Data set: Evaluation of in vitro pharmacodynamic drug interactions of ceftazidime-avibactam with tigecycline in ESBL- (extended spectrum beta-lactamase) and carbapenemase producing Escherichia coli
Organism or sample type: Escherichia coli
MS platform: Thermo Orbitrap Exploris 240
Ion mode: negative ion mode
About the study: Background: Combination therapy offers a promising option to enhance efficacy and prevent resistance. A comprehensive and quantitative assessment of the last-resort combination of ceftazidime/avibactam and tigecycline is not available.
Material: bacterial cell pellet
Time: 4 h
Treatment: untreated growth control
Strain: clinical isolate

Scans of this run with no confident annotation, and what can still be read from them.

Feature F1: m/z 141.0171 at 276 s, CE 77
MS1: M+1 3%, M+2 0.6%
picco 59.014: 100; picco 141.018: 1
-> Tentative composition C4H6NaO4-. Another ion of the same compound would help confirm this. Estimated probability 0.82.
Assigned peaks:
59.014 = C2H3O2- (C2H3NaO2 lost)
141.018 = C4H6NaO4- (precursor)

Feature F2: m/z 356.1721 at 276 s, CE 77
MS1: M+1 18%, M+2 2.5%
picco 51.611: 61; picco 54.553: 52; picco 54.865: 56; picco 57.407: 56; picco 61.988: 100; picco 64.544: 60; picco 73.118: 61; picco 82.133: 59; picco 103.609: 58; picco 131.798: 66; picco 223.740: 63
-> Tentative composition C17H26NO7-. This scan alone may not settle the call. Much of the strong signal is not assigned to this ion.

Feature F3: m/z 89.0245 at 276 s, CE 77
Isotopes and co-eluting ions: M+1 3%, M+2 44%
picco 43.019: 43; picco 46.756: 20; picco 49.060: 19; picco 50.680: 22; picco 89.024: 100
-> Ion formula C3H5O3-; adduct and structure open. This scan alone may not settle the call.

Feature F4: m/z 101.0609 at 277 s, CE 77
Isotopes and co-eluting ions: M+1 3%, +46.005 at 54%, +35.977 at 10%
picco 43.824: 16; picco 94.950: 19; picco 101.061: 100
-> Ion formula C5H9O2-; adduct and structure open. This scan alone may not settle the call.

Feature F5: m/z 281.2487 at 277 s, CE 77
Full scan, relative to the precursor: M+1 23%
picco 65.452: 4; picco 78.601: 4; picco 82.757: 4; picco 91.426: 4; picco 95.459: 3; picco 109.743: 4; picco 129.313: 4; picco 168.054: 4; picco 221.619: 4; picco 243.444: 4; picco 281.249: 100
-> Ion formula C18H33O2-; adduct and structure open. This scan alone may not settle the call.

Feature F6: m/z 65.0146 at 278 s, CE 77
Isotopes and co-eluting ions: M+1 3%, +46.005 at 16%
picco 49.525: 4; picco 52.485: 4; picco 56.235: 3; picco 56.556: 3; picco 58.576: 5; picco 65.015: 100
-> Ion formula C3HN2-; adduct and structure open. This scan alone may not settle the call.

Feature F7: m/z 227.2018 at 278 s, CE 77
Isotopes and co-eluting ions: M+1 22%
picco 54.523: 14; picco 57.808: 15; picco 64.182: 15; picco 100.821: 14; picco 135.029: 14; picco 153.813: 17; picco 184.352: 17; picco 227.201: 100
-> Ion formula C14H27O2-; adduct and structure open. This scan alone may not settle the call. Much of the strong signal is not assigned to this ion.

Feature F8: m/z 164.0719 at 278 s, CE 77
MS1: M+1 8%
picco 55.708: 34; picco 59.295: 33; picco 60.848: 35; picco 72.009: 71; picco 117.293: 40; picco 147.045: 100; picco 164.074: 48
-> Best structure, with high confidence: Phenylalanine, NC(Cc1ccccc1)C(=O)O (C9H11NO2, [M-H]-). Class: Carboxylic acids and derivatives. Estimated probability 0.97.
Possible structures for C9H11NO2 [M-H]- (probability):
Phenylalanine, NC(Cc1ccccc1)C(=O)O 0.97
other 0.03
Assigned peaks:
72.009 = C2H2NO2- (C7H8 lost)
147.045 = C9H7O2- (NH3 lost)
164.074 = C9H10NO2- (precursor)

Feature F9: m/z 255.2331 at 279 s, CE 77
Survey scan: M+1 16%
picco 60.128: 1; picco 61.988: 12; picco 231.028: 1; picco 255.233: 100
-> Ion formula C16H31O2-; adduct and structure open. This scan alone may not settle the call.

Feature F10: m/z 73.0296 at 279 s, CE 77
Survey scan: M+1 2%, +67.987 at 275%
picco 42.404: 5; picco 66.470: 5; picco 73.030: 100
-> Tentative composition C3H5O2-. This scan alone may not settle the call.

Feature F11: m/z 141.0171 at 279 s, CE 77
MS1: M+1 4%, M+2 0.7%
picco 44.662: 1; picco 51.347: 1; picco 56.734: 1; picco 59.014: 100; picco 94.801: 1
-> Tentative composition C4H6NaO4-. Another ion of the same compound would help confirm this. Estimated probability 0.84.
Assigned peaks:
59.014 = C2H3O2- (C2H3NaO2 lost)

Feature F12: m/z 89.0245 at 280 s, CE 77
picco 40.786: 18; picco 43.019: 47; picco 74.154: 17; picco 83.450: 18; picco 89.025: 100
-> Ion formula C3H5O3-; adduct and structure open. This scan alone may not settle the call.

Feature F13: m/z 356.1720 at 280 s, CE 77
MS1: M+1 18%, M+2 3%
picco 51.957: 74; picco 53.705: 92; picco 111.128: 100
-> Tentative composition C17H26NO7-. This scan alone may not settle the call. Much of the strong signal is not assigned to this ion.

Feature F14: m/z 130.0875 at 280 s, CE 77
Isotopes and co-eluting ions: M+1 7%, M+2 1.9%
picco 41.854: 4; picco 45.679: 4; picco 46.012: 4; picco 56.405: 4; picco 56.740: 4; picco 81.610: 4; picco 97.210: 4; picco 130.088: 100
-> Ion formula C6H12NO2-; adduct and structure open. This scan alone may not settle the call.

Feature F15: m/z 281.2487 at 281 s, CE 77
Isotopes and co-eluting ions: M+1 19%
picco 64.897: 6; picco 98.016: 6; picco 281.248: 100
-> Ion formula C18H33O2-; adduct and structure open. This scan alone may not settle the call.

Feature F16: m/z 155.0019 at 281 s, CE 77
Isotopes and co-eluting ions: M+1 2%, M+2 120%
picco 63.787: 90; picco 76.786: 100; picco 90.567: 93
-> Tentative composition C3H7O5S-. This scan alone may not settle the call. Much of the strong signal is not assigned to this ion.

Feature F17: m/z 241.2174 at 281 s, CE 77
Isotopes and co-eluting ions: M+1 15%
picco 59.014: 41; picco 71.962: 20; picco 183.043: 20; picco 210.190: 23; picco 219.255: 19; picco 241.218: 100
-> Ion formula C15H29O2-; adduct and structure open.

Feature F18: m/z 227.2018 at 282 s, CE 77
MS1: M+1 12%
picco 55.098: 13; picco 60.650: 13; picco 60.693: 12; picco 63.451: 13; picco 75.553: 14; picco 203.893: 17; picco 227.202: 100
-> Tentative composition C14H27O2-. This scan alone may not settle the call.

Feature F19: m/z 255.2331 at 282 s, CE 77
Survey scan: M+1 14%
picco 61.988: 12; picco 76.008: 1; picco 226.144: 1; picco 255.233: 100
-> Tentative composition C16H31O2-.

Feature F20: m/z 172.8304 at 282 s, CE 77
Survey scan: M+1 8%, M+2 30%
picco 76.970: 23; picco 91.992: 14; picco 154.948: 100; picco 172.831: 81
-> Likely inorganic or metal-containing ion. This scan alone may not settle the call. Estimated probability 0.78.

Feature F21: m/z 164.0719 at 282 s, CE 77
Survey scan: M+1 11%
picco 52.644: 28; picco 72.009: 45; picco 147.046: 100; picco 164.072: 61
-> Best structure, with high confidence: Phenylalanine, NC(Cc1ccccc1)C(=O)O (C9H11NO2, [M-H]-). Estimated probability 0.97.
Possible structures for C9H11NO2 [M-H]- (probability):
Phenylalanine, NC(Cc1ccccc1)C(=O)O 0.97
other 0.03
Assigned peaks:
72.009 = C2H2NO2- (C7H8 lost)
147.046 = C9H7O2- (NH3 lost)
164.072 = C9H10NO2- (precursor)

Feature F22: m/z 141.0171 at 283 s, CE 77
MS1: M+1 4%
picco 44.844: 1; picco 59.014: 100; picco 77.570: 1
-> Tentative composition C4H6NaO4-. Another ion of the same compound would help confirm this. Estimated probability 0.90.
Assigned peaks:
59.014 = C2H3O2- (C2H3NaO2 lost)

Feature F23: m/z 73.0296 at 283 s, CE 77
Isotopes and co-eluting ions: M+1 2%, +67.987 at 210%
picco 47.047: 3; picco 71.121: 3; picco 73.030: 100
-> Ion formula C3H5O2-; adduct and structure open. This scan alone may not settle the call.

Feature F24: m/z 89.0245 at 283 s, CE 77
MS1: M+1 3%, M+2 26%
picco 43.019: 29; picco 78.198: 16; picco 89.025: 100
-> Ion formula C3H5O3-; adduct and structure open. This scan alone may not settle the call. Estimated probability 0.98.
Assigned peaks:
43.019 = C2H3O- (CH2O2 lost)
89.025 = C3H5O3- (precursor)

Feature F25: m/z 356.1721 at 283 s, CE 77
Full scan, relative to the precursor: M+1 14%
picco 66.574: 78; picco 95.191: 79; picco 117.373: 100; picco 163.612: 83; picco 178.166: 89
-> Tentative composition C17H26NO7-. This scan alone may not settle the call. Much of the strong signal is not assigned to this ion.
